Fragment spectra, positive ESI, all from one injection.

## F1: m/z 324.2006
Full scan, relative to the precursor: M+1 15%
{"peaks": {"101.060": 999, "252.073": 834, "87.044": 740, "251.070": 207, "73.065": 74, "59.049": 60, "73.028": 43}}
By mass alone: 101.060 C5H9O2+, 87.044 C4H7O2+, 73.065 C4H9O+, 59.049 C3H7O+. Retention 230 s.

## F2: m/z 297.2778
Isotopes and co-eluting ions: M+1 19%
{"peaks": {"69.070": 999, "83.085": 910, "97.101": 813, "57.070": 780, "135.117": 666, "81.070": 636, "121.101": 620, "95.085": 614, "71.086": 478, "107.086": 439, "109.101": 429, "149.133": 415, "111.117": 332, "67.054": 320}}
Tentatively the lipid FA 18:1 methyl ester (C19H36O2, [M+H]+). (p = 0.65). Retention 230 s.
Peak formulas, by exact mass: 57.070 C4H9+; 67.054 C5H7+; 69.070 C5H9+; 71.086 C5H11+; 81.070 C6H9+; 83.085 C6H11+; 95.085 C7H11+; 97.101 C7H13+; 107.086 C8H11+; 109.101 C8H13+; 111.117 C8H15+; 121.101 C9H13+; 135.117 C10H15+; 149.133 C11H17+

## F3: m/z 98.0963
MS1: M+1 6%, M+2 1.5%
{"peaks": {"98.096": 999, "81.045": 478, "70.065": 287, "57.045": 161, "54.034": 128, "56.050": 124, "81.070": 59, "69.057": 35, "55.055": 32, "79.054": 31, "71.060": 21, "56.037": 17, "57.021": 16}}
Likely formula C6H11N ([M+H]+, ion C6H12N+). Retention 232 s.

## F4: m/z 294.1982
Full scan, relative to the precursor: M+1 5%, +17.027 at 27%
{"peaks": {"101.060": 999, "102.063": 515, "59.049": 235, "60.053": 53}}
Likely formula C14H28O6 ([M+H]+, ion C14H29O6+). What was isolated is the M+1 isotope of that ion. (p = 0.92). Retention 245 s.

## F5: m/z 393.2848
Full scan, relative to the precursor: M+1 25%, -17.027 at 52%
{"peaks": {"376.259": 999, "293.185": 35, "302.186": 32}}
[M+NH4]+ of C21H33N3O3; best candidate, uncertain: CC(C)(C)C(=O)Nc1cc(NC(=O)C(C)(C)C)cc(NC(=O)C(C)(C)C)c1. Likely class: Benzene and substituted derivatives. (p = 0.65). Retention 246 s.
Chance of each structure for C21H33N3O3 [M+NH4]+: CC(C)(C)C(=O)Nc1cc(NC(=O)C(C)(C)C)cc(NC(=O)C(C)(C)C)c1 (0.65); N-[3,5-bis(2-methylbutanoylamino)phenyl]-2-methylbutanamide, CCC(C)C(=O)Nc1cc(NC(=O)C(C)CC)cc(NC(=O)C(C)CC)c1 (0.05); something else (0.30)
Peak formulas, by exact mass: 376.259 C21H34N3O3+ (loss of NH3)

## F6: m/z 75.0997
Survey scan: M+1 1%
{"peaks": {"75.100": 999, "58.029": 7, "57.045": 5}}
Tentative composition C4H12N+. What was isolated is the M+1 isotope of that ion. Retention 246 s.

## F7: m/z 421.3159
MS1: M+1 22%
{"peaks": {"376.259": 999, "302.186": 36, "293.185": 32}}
Formula candidates: C23H41N4O3+, score 0.81. The first would be C23H40N4O3 as [M+H]+. Mass differences fit C2H7N to 376.259. Retention 248 s.

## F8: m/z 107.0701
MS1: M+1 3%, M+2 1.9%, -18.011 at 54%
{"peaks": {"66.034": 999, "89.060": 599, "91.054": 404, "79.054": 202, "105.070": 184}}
Composition C4H11O3+; not identified further. Some main peaks are unassigned, so the spectrum may be mixed. Retention 254 s.

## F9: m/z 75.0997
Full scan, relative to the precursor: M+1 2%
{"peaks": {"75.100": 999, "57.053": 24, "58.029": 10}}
Composition C4H12N+; not identified further. What was isolated is the M+1 isotope of that ion. Retention 255 s.

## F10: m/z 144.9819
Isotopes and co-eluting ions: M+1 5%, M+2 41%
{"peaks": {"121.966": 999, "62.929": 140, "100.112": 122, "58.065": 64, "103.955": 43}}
Reads as inorganic or metal-containing ion. A better scan would help confirm this. (p = 0.78). Retention 255 s.

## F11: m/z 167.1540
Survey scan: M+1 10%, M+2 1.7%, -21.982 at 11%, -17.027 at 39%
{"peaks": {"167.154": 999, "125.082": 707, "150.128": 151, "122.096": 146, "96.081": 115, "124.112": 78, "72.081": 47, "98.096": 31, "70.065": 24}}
Tentative composition C10H19N2+. Retention 257 s.

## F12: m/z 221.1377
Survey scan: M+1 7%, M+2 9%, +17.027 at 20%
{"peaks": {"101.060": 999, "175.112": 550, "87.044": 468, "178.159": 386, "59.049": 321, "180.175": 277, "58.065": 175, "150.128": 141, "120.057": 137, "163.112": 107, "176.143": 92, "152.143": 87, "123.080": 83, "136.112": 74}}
Tentative composition C10H21O5+. (p = 0.53). Retention 257 s.
Peak formulas, by exact mass: 59.049 C3H7O+; 87.044 C4H7O2+; 101.060 C5H9O2+; 120.057 C8H8O+•; 123.080 C8H11O+ (loss of C2H10O4)

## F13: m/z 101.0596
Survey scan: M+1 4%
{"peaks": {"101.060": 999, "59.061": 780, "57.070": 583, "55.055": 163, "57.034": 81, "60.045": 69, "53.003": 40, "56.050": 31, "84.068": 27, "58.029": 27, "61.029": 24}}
Likely formula C5H8O2 ([M+H]+, ion C5H9O2+). (p = 0.98). Retention 260 s.
Chance of each structure for C5H8O2 [M+H]+: 2(3H)-Furanone, dihydro-3-methyl-, (R)-, CC1CCOC1=O (0.13); something else (0.87)
Peak formulas, by exact mass: 53.003 C3HO+ (loss of C2H8O); 55.055 C4H7+ (loss of CH2O2); 57.034 C3H5O+ (loss of C2H4O); 57.070 C4H9+ (loss of CO2); 101.060 precursor

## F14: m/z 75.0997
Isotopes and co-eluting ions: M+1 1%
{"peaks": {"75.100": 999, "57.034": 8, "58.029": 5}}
Tentative composition C4H12N+. What was isolated is the M+1 isotope of that ion. Retention 262 s.

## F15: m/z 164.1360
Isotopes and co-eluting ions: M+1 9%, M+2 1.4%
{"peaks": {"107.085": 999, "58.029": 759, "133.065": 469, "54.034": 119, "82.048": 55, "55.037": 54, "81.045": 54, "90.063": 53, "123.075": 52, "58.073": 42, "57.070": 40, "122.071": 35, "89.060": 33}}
Unassigned. Retention 265 s.

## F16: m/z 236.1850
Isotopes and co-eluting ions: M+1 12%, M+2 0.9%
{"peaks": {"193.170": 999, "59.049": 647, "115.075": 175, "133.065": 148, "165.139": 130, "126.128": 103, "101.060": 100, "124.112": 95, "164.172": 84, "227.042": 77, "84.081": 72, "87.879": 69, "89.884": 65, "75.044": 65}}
Tentative composition C11H26NO4+. A better scan would help confirm this. Retention 267 s.

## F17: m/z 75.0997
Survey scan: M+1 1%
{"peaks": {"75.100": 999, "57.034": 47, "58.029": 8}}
Composition C4H12N+; not identified further. What was isolated is the M+1 isotope of that ion. Retention 268 s.

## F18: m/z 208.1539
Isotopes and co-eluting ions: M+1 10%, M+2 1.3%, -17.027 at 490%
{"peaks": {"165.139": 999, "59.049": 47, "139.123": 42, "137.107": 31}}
Composition C9H22NO4+; not identified further. This ion alone may not settle the call. Some main peaks are unassigned, so the spectrum may be mixed. Retention 269 s.

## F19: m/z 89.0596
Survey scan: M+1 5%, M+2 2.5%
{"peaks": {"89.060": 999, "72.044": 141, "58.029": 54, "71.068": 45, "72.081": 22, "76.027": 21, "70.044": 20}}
Tentative composition C4H9O2+. This ion alone may not settle the call. Retention 271 s.

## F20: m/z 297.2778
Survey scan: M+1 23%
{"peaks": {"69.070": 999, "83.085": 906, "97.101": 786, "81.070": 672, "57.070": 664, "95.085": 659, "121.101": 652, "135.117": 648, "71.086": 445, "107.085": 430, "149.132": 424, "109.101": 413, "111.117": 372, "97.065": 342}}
Tentatively the lipid FA 18:1 methyl ester (C19H36O2, [M+H]+). (p = 0.65). Retention 272 s.
Peak formulas, by exact mass: 57.070 C4H9+; 69.070 C5H9+; 71.086 C5H11+; 81.070 C6H9+; 83.085 C6H11+; 95.085 C7H11+; 97.065 C6H9O+; 97.101 C7H13+; 107.085 C8H11+; 109.101 C8H13+; 111.117 C8H15+; 121.101 C9H13+; 135.117 C10H15+; 149.132 C11H17+

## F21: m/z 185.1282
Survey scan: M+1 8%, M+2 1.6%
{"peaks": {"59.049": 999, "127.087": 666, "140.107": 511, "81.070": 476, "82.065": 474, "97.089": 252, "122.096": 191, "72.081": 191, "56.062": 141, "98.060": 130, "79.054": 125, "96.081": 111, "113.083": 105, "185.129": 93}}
Likely formula C9H16N2O2 ([M+H]+, ion C9H17N2O2+). (p = 0.74). Retention 275 s.
Peak formulas, by exact mass: 59.049 C3H7O+; 72.081 C4H10N+; 79.054 C6H7+; 81.070 C6H9+; 82.065 C5H8N+; 96.081 C6H10N+ (loss of C3H7NO2); 98.060 C5H8NO+ (loss of C4H9NO); 122.096 C8H12N+ (loss of CH5NO2); 127.087 C6H11N2O+ (loss of C3H6O); 140.107 C8H14NO+ (loss of CH3NO); 185.129 precursor

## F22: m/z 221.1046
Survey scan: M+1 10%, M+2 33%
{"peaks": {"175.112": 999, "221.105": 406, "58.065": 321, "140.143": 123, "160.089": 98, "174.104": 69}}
Formula candidates: C9H18ClN2O2+, score 0.28. By mass alone: 140.143 C9H18N+, 58.065 C3H8N+. Retention 276 s.

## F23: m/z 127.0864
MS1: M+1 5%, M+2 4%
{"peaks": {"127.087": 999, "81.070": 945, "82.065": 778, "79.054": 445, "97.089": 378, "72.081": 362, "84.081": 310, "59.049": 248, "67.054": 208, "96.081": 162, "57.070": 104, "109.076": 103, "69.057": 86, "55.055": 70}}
Composition C6H11N2O+; not identified further. (p = 0.99). Retention 277 s.
Peak formulas, by exact mass: 55.055 C4H7+ (loss of C2H4N2O); 57.070 C4H9+ (loss of C2H2N2O); 59.049 C3H7O+ (loss of C3H4N2); 67.054 C5H7+ (loss of CH4N2O); 72.081 C4H10N+ (loss of C2HNO); 82.065 C5H8N+ (loss of CH3NO); 84.081 C5H10N+ (loss of HNCO); 109.076 C6H9N2+ (loss of H2O); 127.087 precursor

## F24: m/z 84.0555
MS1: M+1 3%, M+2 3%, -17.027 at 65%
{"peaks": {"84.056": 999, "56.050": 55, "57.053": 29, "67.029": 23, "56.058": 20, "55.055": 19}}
Likely formula C3H5N3 ([M+H]+, ion C3H6N3+). Retention 278 s.

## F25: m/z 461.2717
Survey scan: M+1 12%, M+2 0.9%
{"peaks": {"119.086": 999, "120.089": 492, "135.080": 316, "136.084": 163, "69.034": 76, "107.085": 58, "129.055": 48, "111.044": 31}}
By mass alone: 135.080 C9H11O+, 119.086 C9H11+, 107.085 C8H11+, 69.034 C4H5O+. Retention 282 s.

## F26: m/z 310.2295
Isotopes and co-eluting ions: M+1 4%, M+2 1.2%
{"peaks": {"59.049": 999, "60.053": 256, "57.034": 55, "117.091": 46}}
Likely formula C15H32O6 ([M+H]+, ion C15H33O6+). Likely class: Organooxygen compounds. What was isolated is the M+1 isotope of that ion. (p = 0.92). Retention 283 s.

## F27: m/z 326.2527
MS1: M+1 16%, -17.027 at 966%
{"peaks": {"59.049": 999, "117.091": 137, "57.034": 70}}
[M+NH4]+ of C15H32O6, probably PPG (5), CC(O)COC(C)COC(C)COC(C)COC(C)CO. Likely class: Organooxygen compounds. (p = 0.70). Retention 283 s.
Chance of each structure for C15H32O6 [M+NH4]+: PPG (5), CC(O)COC(C)COC(C)COC(C)COC(C)CO (0.70); OCCCOCCCOCCCOCCCOCCCO (0.09); CC(O)COCC(C)OC(C)COCC(C)OC(C)CO (0.03); something else (0.18)
Peak formulas, by exact mass: 57.034 C3H5O+; 59.049 C3H7O+; 117.091 C6H13O2+

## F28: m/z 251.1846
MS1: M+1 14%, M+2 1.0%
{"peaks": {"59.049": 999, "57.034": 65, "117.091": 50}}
[M+H]+ of C12H26O5; best candidate, uncertain: Tetrapropylene glycol, CC(O)COC(C)COC(C)COC(C)CO. Likely class: Organooxygen compounds. (p = 0.53). Retention 286 s.
Chance of each structure for C12H26O5 [M+H]+: Tetrapropylene glycol, CC(O)COC(C)COC(C)COC(C)CO (0.53); CC(O)COCC(C)OC(C)COCC(C)O (0.07); 1-[2-[2-(2-hydroxypropoxy)propoxy]propoxy]propan-2-ol, CC(O)COCC(C)OCC(C)OCC(C)O (0.06); 3-[3-[3-(3-hydroxypropoxy)propoxy]propoxy]propan-1-ol, OCCCOCCCOCCCOCCCO (0.04); something else (0.30)
Peak formulas, by exact mass: 57.034 C3H5O+; 59.049 C3H7O+; 117.091 C6H13O2+

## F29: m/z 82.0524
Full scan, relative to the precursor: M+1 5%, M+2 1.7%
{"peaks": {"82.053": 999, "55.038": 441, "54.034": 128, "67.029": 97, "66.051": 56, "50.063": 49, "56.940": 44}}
By mass alone: 67.029 C3H3N2+, 54.034 C3H4N+. Retention 287 s.

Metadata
Species: Mus musculus
Mass spectrometer: Thermo Exactive Plus Orbitrap
Material: bone marrow-derived macrophages
Time: 9 h
Treatment: cystine starvation
Genotype: wild type
Method: HILIC, positive mode
Sample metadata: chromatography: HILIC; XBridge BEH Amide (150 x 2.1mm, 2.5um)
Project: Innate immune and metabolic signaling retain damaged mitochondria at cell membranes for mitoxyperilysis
